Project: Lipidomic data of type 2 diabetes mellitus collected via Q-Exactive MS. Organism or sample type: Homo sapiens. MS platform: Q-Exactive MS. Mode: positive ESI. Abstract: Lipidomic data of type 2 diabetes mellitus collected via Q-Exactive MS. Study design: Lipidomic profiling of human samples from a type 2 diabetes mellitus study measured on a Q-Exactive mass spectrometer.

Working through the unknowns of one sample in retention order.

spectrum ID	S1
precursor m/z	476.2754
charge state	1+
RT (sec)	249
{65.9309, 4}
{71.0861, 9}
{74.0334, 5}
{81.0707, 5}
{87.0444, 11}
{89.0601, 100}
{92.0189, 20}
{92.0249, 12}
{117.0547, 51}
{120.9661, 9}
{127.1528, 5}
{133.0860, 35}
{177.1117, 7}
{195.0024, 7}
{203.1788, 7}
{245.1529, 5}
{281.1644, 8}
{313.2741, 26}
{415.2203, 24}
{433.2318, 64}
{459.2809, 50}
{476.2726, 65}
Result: Small ions: 133.0860 C6H13O3+, 117.0547 C5H9O3+, 92.0249 C4H2N3+, 89.0601 C4H9O2+, 87.0444 C4H7O2+, 71.0861 C5H11+. Commonly read as 133.0860 (polyethylene glycol unit), 89.0601 (polyethylene glycol unit), though other structures fit. No formula scored well. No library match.

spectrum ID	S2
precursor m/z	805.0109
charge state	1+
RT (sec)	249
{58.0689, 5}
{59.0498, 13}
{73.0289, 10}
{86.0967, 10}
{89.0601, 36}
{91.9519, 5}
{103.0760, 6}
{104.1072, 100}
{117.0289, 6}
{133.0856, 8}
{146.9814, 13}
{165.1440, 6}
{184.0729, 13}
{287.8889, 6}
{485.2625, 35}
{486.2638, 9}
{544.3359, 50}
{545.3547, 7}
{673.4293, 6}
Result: Small ions: 104.1072 C5H14NO+, 103.0760 C5H11O2+, 89.0601 C4H9O2+, 86.0967 C5H12N+, 73.0289 C3H5O2+. Commonly read as 104.1072 (choline), 89.0601 (polyethylene glycol unit), though other structures fit. No formula scored well. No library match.

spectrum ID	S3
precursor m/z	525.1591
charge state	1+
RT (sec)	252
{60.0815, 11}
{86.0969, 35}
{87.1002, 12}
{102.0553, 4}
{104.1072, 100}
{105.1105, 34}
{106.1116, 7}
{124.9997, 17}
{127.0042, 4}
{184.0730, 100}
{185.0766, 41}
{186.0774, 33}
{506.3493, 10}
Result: Small ions: 104.1072 C5H14NO+, 86.0969 C5H12N+. Commonly read as 104.1072 (choline), though other structures fit. No formula scored well. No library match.

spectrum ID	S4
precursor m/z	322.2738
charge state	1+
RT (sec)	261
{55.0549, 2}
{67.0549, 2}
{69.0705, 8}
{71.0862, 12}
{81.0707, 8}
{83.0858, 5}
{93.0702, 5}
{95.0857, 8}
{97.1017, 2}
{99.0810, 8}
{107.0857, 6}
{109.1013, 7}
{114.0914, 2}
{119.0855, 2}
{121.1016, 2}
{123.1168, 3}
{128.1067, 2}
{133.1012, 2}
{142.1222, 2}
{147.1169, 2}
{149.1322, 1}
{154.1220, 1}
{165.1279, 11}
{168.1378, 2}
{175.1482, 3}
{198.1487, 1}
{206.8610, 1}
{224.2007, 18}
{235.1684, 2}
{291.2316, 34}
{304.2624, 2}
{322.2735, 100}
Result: Likely formula C20H35NO2 ([M+H]+, ion C20H36NO2+).
Peak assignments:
  55.0549: C4H7+
  67.0549: C5H7+
  69.0705: C5H9+
  71.0862: C5H11+
  81.0707: C6H9+
  83.0858: C6H11+
  93.0702: C7H9+
  95.0857: C7H11+
  97.1017: C7H13+
  99.0810: C6H11O+
  107.0857: C8H11+
  109.1013: C8H13+
  114.0914: C6H12NO+
  119.0855: C9H11+
  121.1016: C9H13+
  123.1168: C9H15+ loss of C11H21NO2
  128.1067: C7H14NO+ loss of C13H22O
  133.1012: C10H13+ loss of C10H23NO2
  142.1222: C8H16NO+ loss of C12H20O
  147.1169: C11H15+ loss of C9H21NO2
  149.1322: C11H17+ loss of C9H19NO2
  165.1279: C11H17O+ loss of C9H19NO
  168.1378: C10H18NO+ loss of C10H18O
  175.1482: C13H19+ loss of C7H17NO2
  198.1487: C11H20NO2+ loss of C9H16
  224.2007: C14H26NO+ loss of C6H10O
  322.2735: precursor
Chance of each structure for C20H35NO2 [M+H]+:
  CCCCCc1cc(C)c(CCCCCCCCC(=O)NC)o1 (in silico), p=0.10
  something else, p=0.90

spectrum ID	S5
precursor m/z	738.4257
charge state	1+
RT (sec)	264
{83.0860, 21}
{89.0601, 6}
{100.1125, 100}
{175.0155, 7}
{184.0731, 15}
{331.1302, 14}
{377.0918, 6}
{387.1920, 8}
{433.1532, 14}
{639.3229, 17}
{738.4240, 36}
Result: Small ions: 100.1125 C6H14N+, 89.0601 C4H9O2+, 83.0860 C6H11+. No formula scored well. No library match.

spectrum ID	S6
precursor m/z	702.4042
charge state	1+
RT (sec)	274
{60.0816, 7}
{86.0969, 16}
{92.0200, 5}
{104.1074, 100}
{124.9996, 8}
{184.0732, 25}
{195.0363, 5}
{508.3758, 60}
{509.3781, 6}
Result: Small ions: 104.1074 C5H14NO+, 86.0969 C5H12N+. Commonly read as 104.1074 (choline), though other structures fit. No formula scored well. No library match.

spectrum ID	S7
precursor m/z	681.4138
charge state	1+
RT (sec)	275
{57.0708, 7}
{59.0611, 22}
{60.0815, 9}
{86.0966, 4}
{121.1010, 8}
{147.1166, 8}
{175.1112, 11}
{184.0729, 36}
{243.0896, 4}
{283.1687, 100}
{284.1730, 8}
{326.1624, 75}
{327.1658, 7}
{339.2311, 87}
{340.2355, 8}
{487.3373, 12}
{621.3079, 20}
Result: Small ions: 121.1010 C9H13+, 60.0815 C3H10N+. No formula scored well. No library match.

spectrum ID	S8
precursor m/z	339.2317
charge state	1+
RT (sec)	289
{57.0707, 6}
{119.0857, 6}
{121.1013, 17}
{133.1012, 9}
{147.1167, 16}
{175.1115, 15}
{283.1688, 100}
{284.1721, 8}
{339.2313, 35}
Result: The ion is C23H31O2+.
